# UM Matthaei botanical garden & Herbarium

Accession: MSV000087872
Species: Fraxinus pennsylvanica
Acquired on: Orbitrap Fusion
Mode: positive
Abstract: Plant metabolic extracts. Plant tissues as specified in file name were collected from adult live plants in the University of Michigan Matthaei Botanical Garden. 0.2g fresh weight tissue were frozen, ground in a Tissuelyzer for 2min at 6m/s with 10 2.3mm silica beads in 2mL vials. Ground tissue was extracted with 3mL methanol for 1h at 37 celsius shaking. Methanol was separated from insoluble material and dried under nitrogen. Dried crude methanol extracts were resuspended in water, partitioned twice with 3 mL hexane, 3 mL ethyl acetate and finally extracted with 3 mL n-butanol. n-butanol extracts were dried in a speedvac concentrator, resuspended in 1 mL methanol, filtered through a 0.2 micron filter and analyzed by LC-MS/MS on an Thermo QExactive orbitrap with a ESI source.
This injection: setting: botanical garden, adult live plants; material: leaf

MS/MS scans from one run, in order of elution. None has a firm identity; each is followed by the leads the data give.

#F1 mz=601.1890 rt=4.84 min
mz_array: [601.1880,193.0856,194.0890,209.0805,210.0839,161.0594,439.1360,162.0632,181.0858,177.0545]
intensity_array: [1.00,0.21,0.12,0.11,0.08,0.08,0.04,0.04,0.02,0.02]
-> Fragments: 209.0805 C11H13O4+, 193.0856 C11H13O3+. Best ion formula, uncertain: C28H34NaO13+. Confidence 0.87.

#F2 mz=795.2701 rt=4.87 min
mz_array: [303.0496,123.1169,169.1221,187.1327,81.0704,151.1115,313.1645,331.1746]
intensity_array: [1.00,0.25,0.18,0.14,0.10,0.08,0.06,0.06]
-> Main product ions: 303.0496 C15H11O7+, 123.1169 C9H15+. Best ion formula, uncertain: C37H47O19+. Likely class: Flavonoids. Confidence 0.79.

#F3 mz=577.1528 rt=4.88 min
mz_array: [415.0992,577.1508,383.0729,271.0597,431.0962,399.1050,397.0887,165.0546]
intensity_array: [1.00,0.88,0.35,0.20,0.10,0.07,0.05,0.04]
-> Tentatively COC(=O)C1=COC(OC2OC(CO)C(O)C(O)C2O)C(=CC(=O)OCCc2ccc(O)cc2)C1CC(=O)O or a related isomer (C25H30O14, [M+Na]+). Likely class: Prenol lipids. Confidence 0.52.
Structure candidates for C25H30O14 [M+Na]+, most likely first: COC(=O)C1=COC(OC2OC(CO)C(O)C(O)C2O)C(=CC(=O)O)C1CC(=O)OCCc1ccc(O)cc1 0.30; COC(=O)C1=COC(OC2OC(CO)C(O)C(O)C2O)C(=CC(=O)OCCc2ccc(O)cc2)C1CC(=O)O 0.13; COC(=O)C1=COC(OC2OC(CO)C(O)C(O)C2O)C(=CC(=O)O)C1COC(=O)CCc1ccc(O)cc1 0.04; none of these 0.53

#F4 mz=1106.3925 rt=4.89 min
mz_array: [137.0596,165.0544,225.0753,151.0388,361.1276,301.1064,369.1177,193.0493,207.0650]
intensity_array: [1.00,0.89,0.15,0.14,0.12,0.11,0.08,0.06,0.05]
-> Peaks explained: 225.0753 C11H13O5+, 165.0544 C9H9O3+, 151.0388 C8H7O3+, 137.0596 C8H9O2+. Tentatively CC=C1C(OC2OC(CO)C(O)C(O)C2O)OC=C(C(=O)OC)C1CC(=O)OCCc1ccc(OOC2OC(COC(=O)CC3C(C(=O)OC)=COC(OC4OC(CO)C(O)C(O)C4O)C3=CC)C(O)C(O)C2O)cc1 or a related isomer (C48H64O28, [M+NH4]+). Likely class: Saccharolipids. Confidence 0.51.
Structure candidates for C48H64O28 [M+NH4]+, most likely first: CC=C1C(OC2OC(CO)C(O)C(O)C2O)OC=C(C(=O)OC)C1CC(=O)OCCc1ccc(OOC2OC(COC(=O)CC3C(C(=O)OC)=COC(OC4OC(CO)C(O)C(O)C4O)C3=CC)C(O)C(O)C2O)cc1 0.30; none of these 0.70

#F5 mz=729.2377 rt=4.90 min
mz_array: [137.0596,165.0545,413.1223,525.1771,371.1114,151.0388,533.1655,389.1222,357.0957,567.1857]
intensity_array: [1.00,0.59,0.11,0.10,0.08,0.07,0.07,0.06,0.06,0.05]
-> Fragment formulas: 525.1771 C28H29O10+, 413.1223 C22H21O8+, 165.0545 C9H9O3+, 137.0596 C8H9O2+. Best ion formula, uncertain: C36H41O16+. Confidence 0.81.

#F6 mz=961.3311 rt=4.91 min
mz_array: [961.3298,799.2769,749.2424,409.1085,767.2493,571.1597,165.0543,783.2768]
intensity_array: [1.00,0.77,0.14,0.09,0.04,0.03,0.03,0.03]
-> C44H58NaO22+; most likely C44H58O22 as [M+Na]+. No structure assigned. Confidence 0.77.

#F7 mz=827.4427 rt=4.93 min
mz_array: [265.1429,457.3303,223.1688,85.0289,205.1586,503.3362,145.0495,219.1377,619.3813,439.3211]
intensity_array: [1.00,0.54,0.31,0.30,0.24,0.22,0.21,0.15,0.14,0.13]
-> [M+H]+ of C42H66O16; probably CC1CCC2(C(=O)OC3OC(COC4OC(CO)C(O)C(O)C4O)C(O)C(O)C3O)CCC3(C)C(=CCC4C5(C)CCC(O)C(C)(C(=O)O)C5CCC43C)C2C1(C)O or a near isomer. Confidence 0.79.
Structure candidates for C42H66O16 [M+H]+, most likely first: CC1CCC2(C(=O)OC3OC(COC4OC(CO)C(O)C(O)C4O)C(O)C(O)C3O)CCC3(C)C(=CCC4C5(C)CCC(O)C(C)(C(=O)O)C5CCC43C)C2C1(C)O 0.22; none of these 0.78

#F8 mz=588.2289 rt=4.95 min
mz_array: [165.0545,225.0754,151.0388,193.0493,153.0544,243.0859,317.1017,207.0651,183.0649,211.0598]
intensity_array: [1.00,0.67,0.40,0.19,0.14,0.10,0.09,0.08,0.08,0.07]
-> Assigned ions: 225.0754 C11H13O5+, 165.0545 C9H9O3+, 151.0388 C8H7O3+. Tentatively 2''-Methoxy-(S)-oleuropein, CC=C1C(OC2OC(CO)C(O)C(O)C2O)OC=C(C(=O)OC)C1CC(=O)OCC(OC)c1ccc(O)c(O)c1 or a related isomer (C26H34O14, [M+NH4]+). Likely class: Prenol lipids. Confidence 0.52.
Structure candidates for C26H34O14 [M+NH4]+, most likely first: 2''-Methoxy-(S)-oleuropein, CC=C1C(OC2OC(CO)C(O)C(O)C2O)OC=C(C(=O)OC)C1CC(=O)OCC(OC)c1ccc(O)c(O)c1 0.41; none of these 0.59

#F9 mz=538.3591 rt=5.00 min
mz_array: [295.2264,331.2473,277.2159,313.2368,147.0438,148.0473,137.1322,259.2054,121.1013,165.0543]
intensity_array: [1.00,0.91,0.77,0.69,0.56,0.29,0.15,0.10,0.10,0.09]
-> Formula candidates: C26H52NO10+ (score 0.68, explains 94%). Top candidate: [M+NH4]+ of C26H48O10. Small ions: 137.1322 C10H17+, 121.1013 C9H13+.

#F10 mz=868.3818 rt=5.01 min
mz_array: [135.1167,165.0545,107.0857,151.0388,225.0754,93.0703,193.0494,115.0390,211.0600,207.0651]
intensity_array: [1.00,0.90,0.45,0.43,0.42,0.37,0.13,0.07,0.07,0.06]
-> Small ions: 135.1167 C10H15+, 107.0857 C8H11+, 93.0703 C7H9+.

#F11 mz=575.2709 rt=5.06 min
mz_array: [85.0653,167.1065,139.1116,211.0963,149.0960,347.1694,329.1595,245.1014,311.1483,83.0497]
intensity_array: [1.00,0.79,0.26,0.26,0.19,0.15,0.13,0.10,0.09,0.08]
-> Best ion formula, uncertain: C27H43O13+. Confidence 0.63.

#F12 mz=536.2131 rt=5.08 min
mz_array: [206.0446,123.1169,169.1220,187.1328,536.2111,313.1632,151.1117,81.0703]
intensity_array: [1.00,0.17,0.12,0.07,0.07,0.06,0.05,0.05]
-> Best ion formula, uncertain: C26H34NO11+. This ion alone may not settle the call. Confidence 0.62.

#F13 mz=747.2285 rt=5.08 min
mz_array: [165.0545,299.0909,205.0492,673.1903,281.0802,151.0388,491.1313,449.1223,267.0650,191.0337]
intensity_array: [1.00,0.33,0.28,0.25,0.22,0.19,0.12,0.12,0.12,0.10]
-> Formula candidates: C39H39O15+ (score 0.58, explains 100%). Top candidate: [M+H]+ of C39H38O15.

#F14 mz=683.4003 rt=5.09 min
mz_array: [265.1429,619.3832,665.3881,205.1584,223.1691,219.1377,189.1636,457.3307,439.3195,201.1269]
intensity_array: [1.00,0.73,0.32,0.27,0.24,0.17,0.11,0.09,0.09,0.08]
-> Main product ions: 665.3881 C36H57O11+, 619.3832 C35H55O9+, 265.1429 C15H21O4+, 223.1691 C14H23O2+, 219.1377 C14H19O2+, 205.1584 C14H21O+. C36H59O12+; most likely C36H58O12 as [M+H]+. No structure assigned. Confidence 0.90.

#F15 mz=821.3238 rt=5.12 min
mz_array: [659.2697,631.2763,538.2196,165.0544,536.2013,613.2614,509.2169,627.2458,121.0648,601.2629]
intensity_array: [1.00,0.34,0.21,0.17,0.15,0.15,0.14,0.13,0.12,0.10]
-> C41H49N4O14+; most likely C41H48N4O14 as [M+H]+. No structure assigned. Likely class: Tetrapyrroles and derivatives. This scan alone may not settle the call. Confidence 0.77.

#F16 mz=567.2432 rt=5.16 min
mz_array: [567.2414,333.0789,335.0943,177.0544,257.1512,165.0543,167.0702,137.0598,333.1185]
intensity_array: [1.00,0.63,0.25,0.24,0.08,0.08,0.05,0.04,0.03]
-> C26H40NaO12+; most likely C26H40O12 as [M+Na]+. No structure assigned. This scan alone may not settle the call. Confidence 0.86.

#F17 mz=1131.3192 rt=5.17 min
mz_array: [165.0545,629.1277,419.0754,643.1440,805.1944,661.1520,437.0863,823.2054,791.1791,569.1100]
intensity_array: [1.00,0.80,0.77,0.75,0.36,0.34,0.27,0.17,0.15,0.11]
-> Best ion formula, uncertain: C50H60NaO28+. This ion alone may not settle the call. Confidence 0.67.

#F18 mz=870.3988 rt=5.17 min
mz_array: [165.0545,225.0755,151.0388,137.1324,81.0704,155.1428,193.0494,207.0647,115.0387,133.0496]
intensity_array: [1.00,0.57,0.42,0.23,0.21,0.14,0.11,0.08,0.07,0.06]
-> Small ions: 155.1428 C10H19O+, 137.1324 C10H17+, 81.0704 C6H9+.

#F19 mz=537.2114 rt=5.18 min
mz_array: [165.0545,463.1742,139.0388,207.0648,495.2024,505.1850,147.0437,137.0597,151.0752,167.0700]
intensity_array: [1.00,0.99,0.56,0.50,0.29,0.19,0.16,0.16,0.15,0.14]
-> Main product ions: 505.1850 C29H29O8+, 495.2024 C28H31O8+, 463.1742 C27H27O7+, 207.0648 C11H11O4+, 165.0545 C9H9O3+, 139.0388 C7H7O3+. Best ion formula, uncertain: C30H33O9+. Confidence 0.78.

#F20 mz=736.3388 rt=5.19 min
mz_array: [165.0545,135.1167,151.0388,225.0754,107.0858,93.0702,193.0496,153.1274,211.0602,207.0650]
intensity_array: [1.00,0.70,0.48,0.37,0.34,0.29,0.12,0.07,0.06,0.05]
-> C33H54NO17+; most likely C33H50O17 as [M+NH4]+. No structure assigned. Confidence 0.82.

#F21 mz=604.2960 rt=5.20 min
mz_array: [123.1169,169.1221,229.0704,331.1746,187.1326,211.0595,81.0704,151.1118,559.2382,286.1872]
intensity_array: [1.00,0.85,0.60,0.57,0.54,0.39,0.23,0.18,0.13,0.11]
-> Peaks explained: 169.1221 C10H17O2+, 123.1169 C9H15+. Best ion formula, uncertain: C28H46NO13+. Confidence 0.51.

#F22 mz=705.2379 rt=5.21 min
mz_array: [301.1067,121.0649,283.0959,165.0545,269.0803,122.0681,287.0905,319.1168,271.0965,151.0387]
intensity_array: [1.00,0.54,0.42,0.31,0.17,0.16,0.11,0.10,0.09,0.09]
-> Best ion formula, uncertain: C34H41O16+. Confidence 0.81.

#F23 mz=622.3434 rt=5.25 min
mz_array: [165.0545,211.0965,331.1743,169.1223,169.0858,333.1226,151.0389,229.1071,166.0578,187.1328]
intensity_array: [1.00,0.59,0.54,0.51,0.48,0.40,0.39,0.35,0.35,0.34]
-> Best ion formula, uncertain: C29H52NO13+. Confidence 0.62.

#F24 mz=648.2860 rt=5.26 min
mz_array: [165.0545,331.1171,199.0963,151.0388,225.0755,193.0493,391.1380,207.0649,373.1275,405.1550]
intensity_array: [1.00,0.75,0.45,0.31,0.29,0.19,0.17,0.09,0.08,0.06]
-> Tentatively CC=C1C(OC2OC(CO)C(O)C(O)C2O)OC=C(C(=O)OC)C1CC(=O)OCC(C(=O)OC)C1CCC(C)C1C(=O)OC or a related isomer (C29H42O15, [M+NH4]+). Likely class: Prenol lipids. Confidence 0.51.
Structure candidates for C29H42O15 [M+NH4]+, most likely first: CC=C1C(OC2OC(CO)C(O)C(O)C2O)OC=C(C(=O)OC)C1CC(=O)OCC(C(=O)OC)C1CCC(C)C1C(=O)OC 0.38; C=CC1C(OC2OC(CO)C(O)C(O)C2O)OC=C(C(=O)OC)C1CC(=O)OC1CC2C(COC(O)C2C(=O)OCC)C1C (in silico) 0.03; none of these 0.59

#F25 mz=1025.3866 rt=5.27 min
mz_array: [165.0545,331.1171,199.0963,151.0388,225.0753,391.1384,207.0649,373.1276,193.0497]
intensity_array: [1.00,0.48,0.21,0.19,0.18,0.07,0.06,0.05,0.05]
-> Best ion formula, uncertain: C48H65O24+. This ion alone may not settle the call. Confidence 0.66.

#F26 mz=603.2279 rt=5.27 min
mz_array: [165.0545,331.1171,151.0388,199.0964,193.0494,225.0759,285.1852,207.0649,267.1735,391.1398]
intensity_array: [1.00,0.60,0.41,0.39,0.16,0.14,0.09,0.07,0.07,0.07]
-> Assigned ions: 331.1171 C18H19O6+, 199.0964 C10H15O4+, 165.0545 C9H9O3+, 151.0388 C8H7O3+. C27H39O15+; most likely C27H38O15 as [M+H]+. No structure assigned. Likely class: Prenol lipids. Confidence 0.75.
Structure candidates for C27H38O15 [M+H]+, most likely first: CC=C1C(OC2OC(CO)C(O)C(O)C2O)OC=C(C(=O)OC)C1CC(=O)OCC(C(=O)O)C1CCC(C)C1C(=O)O 0.38; none of these 0.62

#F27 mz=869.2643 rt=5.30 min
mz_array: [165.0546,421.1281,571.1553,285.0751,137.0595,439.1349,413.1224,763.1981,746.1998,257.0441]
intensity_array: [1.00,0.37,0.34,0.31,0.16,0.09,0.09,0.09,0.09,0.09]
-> Best ion formula, uncertain: C39H47O22+. The selected precursor is its M+2 isotope peak. Confidence 0.75.

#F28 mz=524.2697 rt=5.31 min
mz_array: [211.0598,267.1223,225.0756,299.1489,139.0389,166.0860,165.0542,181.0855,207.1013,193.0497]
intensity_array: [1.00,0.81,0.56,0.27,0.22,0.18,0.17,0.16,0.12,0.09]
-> C23H42NO12+; most likely C23H38O12 as [M+NH4]+. No structure assigned. This scan alone may not settle the call. Confidence 0.75.

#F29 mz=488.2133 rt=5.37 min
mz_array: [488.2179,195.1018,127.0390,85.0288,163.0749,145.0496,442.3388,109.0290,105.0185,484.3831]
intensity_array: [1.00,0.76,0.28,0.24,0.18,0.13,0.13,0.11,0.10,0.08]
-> Small ions: 127.0390 C6H7O3+, 109.0290 C6H5O2+, 85.0288 C4H5O2+.

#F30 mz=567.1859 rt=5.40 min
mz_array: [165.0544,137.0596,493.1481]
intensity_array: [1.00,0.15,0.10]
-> Best ion formula, uncertain: C30H31O11+. Confidence 0.73.

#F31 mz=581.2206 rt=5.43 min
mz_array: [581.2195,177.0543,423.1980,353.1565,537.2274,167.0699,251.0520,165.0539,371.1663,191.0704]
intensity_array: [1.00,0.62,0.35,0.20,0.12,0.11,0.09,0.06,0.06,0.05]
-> Best ion formula, uncertain: C26H38NaO13+. Confidence 0.83.

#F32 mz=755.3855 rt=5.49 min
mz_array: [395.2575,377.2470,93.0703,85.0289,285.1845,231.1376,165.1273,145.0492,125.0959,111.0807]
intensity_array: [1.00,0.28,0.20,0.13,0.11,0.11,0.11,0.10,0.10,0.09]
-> Assigned ions: 395.2575 C26H35O3+, 377.2470 C26H33O2+. Best ion formula, uncertain: C38H59O15+. Confidence 0.82.

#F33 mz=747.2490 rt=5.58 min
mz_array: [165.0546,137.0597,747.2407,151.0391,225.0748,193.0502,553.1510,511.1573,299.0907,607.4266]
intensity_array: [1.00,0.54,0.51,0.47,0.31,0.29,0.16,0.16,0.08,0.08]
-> Formula candidates: C34H44NaO17+ (score 0.12, explains 79%).

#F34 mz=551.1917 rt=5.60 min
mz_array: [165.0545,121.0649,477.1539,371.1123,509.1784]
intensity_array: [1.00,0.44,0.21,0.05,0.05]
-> Best ion formula, uncertain: C30H31O10+. Confidence 0.50.
